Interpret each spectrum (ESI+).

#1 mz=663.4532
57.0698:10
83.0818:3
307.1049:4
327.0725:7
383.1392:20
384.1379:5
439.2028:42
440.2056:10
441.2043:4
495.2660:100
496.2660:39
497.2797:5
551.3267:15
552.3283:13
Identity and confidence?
[M+H]+ of C42H63O4P, probably Tris(2,4-di-tert-butylphenyl)phosphate, CC(C)(C)c1ccc(OP(=O)(Oc2ccc(C(C)(C)C)cc2C(C)(C)C)Oc2ccc(C(C)(C)C)cc2C(C)(C)C)c(C(C)(C)C)c1. Likely class: Organic phosphoric acids and derivatives. Confidence 0.82. It comes off at 317 s.
Peaks:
551.3267 C34H48O4P+
497.2797 C30H42O4P+
495.2660 C30H40O4P+
439.2028 C26H32O4P+
383.1392 C22H24O4P+
57.0698 C4H9+ from *C(C)(C)C
Chance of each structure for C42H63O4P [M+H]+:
Tris(2,4-di-tert-butylphenyl)phosphate, CC(C)(C)c1ccc(OP(=O)(Oc2ccc(C(C)(C)C)cc2C(C)(C)C)Oc2ccc(C(C)(C)C)cc2C(C)(C)C)c(C(C)(C)C)c1: 82%
something else: 18%

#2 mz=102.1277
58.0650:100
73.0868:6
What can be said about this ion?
[M+H]+ of C6H15N, probably Triethylamine, CCN(CC)CC. Likely class: Organonitrogen compounds. This scan alone may not settle the call. Confidence 0.76. It comes off at 340 s.
Peaks:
58.0650 C3H8N+
Chance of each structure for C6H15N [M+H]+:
Triethylamine, CCN(CC)CC: 76%
something else: 24%

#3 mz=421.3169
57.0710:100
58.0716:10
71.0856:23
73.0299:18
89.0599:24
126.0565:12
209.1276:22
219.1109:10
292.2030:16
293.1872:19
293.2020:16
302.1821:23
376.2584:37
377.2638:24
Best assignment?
Candidate ion formulas, none certain: C23H41N4O3+, score 0.14. Precursor loses C2H7N to 376.2584. By mass alone: 89.0599 C4H9O2+, 71.0856 C5H11+, 57.0710 C4H9+. It comes off at 326 s.

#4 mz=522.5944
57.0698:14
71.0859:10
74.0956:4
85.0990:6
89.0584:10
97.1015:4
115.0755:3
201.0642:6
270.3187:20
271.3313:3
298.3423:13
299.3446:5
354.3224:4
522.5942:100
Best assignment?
Best ion formula, uncertain: C36H76N+. It comes off at 315 s.

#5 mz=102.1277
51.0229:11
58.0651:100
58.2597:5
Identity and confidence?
[M+H]+ of C6H15N, probably Triethylamine, CCN(CC)CC. Likely class: Organonitrogen compounds. Confidence 0.76. It comes off at 327 s.
Peaks:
58.0651 C3H8N+
Chance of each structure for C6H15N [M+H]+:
Triethylamine, CCN(CC)CC: 76%
something else: 24%

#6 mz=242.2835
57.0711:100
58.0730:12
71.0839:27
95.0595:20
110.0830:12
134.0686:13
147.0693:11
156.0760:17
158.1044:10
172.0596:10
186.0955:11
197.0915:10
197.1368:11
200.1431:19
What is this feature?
The ion is C16H36N+. Much of the strong signal is not assigned to this ion. It comes off at 334 s.

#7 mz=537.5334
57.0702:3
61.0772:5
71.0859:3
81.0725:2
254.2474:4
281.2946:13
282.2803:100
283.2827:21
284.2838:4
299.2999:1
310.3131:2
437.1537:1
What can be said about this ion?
Tentatively N-[2-(hexadecanoylamino)ethyl]hexadecanamide, CCCCCCCCCCCCCCCC(=O)NCCNC(=O)CCCCCCCCCCCCCCC or a related isomer (C34H68N2O2, [M+H]+). Confidence 0.51. It comes off at 301 s.
Peaks:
282.2803 C18H36NO+
281.2946 C18H37N2+
254.2474 C16H32NO+
61.0772 C2H9N2+
Chance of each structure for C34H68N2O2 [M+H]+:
N-[2-(hexadecanoylamino)ethyl]hexadecanamide, CCCCCCCCCCCCCCCC(=O)NCCNC(=O)CCCCCCCCCCCCCCC: 51%
something else: 49%

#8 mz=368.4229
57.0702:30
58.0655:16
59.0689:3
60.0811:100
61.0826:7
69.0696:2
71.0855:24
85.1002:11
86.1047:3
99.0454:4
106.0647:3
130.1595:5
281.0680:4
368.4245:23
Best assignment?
Likely docosyl(trimethyl)azanium, CCCCCCCCCCCCCCCCCCCCCC[N+](C)(C)C or a close isomer (C25H54N, [M]+). Likely class: Organonitrogen compounds. Confidence 0.76. It comes off at 314 s.
Peaks:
368.4245 C25H54N+ (precursor)
130.1595 C8H20N+
85.1002 C6H13+
71.0855 C5H11+
60.0811 C3H10N+
58.0655 C3H8N+
57.0702 C4H9+
Chance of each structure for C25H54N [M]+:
docosyl(trimethyl)azanium, CCCCCCCCCCCCCCCCCCCCCC[N+](C)(C)C: 76%
something else: 24%

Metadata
Study organism: Marine sponges, algae and tunicates
Study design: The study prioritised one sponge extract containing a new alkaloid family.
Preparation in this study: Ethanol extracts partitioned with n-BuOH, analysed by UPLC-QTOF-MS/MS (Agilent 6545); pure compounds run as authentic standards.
Extract: n-BuOH partition of EtOH extract
Material: marine sponge n-BuOH extract
Method: UPLC-QTOF MS/MS, Agilent 6545
Title: Marine Specimens Lab
